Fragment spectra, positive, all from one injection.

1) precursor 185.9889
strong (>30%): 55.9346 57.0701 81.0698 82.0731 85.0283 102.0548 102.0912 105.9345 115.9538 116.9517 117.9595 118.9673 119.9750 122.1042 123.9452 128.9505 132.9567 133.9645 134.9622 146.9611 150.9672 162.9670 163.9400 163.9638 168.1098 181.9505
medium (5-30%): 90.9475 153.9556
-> Likely inorganic or metal-containing ion. tR 0.2 min.

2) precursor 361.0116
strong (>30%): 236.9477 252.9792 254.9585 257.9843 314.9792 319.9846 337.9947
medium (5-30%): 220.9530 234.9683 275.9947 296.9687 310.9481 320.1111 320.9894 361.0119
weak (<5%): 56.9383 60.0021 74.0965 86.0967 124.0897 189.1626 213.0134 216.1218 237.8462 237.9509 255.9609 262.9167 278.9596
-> Likely inorganic or metal-containing ion. tR 0.9 min.

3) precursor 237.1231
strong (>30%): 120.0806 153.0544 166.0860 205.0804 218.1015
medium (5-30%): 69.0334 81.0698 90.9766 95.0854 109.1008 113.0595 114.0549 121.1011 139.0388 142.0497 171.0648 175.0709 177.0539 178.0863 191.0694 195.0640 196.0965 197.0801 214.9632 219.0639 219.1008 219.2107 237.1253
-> Ion formula probably C12H17N2O3+. Likely class: Carboxylic acids and derivatives. tR 0.9 min.
Fragment ions: m/z 237.1253 C12H17N2O3+ precursor; m/z 196.0965 C10H14NO3+ loss of C2H3N; m/z 191.0694 C11H11O3+ loss of CH6N2; m/z 178.0863 C10H12NO2+ loss of C2H5NO; m/z 177.0539 C10H9O3+ loss of C2H8N2; m/z 166.0860 C9H12NO2+ loss of C3H5NO; m/z 153.0544 C8H9O3+ loss of C4H8N2; m/z 142.0497 C6H8NO3+ loss of C6H9N; m/z 139.0388 C7H7O3+ loss of C5H10N2; m/z 120.0806 C8H10N+; m/z 114.0549 C5H8NO2+; m/z 113.0595 C6H9O2+; m/z 109.1008 C8H13+; m/z 95.0854 C7H11+; m/z 81.0698 C6H9+; m/z 69.0334 C4H5O+
Possible structures for C12H16N2O3 [M+H]+ (probability): Ala-phe, CC(N)C(=O)NC(Cc1ccccc1)C(=O)O (0.14); beta-Ala-Phe, NCCC(=O)NC(Cc1ccccc1)C(=O)O (0.04); none of these (0.82)

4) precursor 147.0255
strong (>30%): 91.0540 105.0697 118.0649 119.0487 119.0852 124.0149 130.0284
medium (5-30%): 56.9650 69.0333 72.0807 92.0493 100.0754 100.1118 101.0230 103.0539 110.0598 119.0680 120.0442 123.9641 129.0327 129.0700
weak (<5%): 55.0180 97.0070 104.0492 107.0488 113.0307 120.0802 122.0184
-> No formula scored well. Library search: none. tR 1.3 min.

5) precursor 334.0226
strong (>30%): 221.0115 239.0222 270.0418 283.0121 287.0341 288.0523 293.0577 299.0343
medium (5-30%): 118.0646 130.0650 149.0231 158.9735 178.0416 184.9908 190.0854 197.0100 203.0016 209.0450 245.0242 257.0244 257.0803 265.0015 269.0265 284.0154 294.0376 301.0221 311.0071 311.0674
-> Fragments with one fitting formula: 130.0650 C9H8N+, 118.0646 C8H8N+. No formula scored well. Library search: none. tR 1.4 min.

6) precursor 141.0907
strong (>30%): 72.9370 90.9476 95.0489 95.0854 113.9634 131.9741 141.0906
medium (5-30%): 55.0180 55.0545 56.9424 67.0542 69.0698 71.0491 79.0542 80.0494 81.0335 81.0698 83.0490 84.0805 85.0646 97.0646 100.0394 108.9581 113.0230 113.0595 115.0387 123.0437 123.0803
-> Losses from the precursor: C2H4 to 113.0595, CH2O2 to 95.0854, C2H6O to 95.0489, C2H4O2 to 81.0698. Fragments with one fitting formula: 123.0803 C8H11O+, 113.0595 C6H9O2+, 97.0646 C6H9O+, 95.0854 C7H11+, 95.0489 C6H7O+, 85.0646 C5H9O+, 84.0805 C5H10N+, 83.0490 C5H7O+, 81.0698 C6H9+, 81.0335 C5H5O+, 80.0494 C5H6N+, 79.0542 C6H7+, 71.0491 C4H7O+, 69.0698 C5H9+, 67.0542 C5H7+, 55.0545 C4H7+, 55.0180 C3H3O+. No formula scored well. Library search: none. tR 1.5 min.

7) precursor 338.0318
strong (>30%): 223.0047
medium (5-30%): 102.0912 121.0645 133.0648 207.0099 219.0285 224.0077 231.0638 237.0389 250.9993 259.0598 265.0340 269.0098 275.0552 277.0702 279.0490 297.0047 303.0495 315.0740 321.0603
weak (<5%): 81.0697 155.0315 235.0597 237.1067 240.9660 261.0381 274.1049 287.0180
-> Ranked ion formulas (unconfirmed): C14H12NO7S+ (65% of fragment height). The first would be C14H11NO7S as [M+H]+. Under C14H12NO7S+: fragments: 297.0047 C12H9O7S+, 279.0490 C13H11O7+, 275.0552 C14H11O6+, 265.0340 C12H9O7+, 259.0598 C14H11O5+, 237.0389 C11H9O6+, 235.0597 C12H11O5+, 231.0638 C13H11O4+, 223.0047 C10H7O4S+, 219.0285 C11H7O5+, 207.0099 C10H7O3S+, 133.0648 C9H9O+, 121.0645 C8H9O+. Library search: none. tR 2.3 min.

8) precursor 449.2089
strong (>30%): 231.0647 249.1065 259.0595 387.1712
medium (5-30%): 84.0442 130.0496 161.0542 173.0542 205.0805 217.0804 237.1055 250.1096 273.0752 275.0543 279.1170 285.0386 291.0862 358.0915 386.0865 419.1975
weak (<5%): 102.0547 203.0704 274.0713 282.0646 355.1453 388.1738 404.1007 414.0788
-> Losses from the precursor: CH2O to 419.1975. Fragments with one fitting formula: 130.0496 C5H8NO3+, 84.0442 C4H6NO+. No formula scored well. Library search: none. tR 2.8 min.

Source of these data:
Species: Alternaria
Mass spectrometer: Q Exactive
Extract: ethyl acetate
Material: fungal culture extract
Method: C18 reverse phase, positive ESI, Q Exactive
Time: 3 weeks
Project: Chemical and Genetic Fungal Diversity
Accession: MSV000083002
